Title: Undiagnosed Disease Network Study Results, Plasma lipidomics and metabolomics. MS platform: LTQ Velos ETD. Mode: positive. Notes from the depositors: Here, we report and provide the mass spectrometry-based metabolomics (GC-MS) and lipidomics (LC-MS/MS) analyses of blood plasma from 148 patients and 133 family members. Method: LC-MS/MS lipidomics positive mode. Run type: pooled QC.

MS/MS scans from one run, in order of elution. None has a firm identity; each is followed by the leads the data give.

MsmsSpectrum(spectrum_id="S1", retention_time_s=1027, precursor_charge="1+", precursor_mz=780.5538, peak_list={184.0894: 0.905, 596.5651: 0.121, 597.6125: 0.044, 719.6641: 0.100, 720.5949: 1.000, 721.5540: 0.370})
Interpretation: Composition C44H79NO8P+; not identified further. Likely class: Glycerophospholipids. A better scan would help confirm this. (p = 0.90)

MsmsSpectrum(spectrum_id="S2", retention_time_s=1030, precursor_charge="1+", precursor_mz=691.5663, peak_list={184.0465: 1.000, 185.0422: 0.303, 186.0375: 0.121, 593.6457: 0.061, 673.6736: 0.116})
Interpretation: Reads as inorganic or metal-containing ion. A better scan would help confirm this. (p = 0.76)

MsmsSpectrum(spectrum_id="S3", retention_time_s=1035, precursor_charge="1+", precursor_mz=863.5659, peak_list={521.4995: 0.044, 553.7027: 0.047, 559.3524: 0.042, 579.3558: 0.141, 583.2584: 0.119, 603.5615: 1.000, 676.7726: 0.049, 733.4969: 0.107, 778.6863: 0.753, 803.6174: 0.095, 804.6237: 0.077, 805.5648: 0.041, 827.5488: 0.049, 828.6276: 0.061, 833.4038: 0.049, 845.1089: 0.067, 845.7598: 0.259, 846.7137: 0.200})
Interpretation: Ion formula probably C45H84O13P+. A better scan would help confirm this.
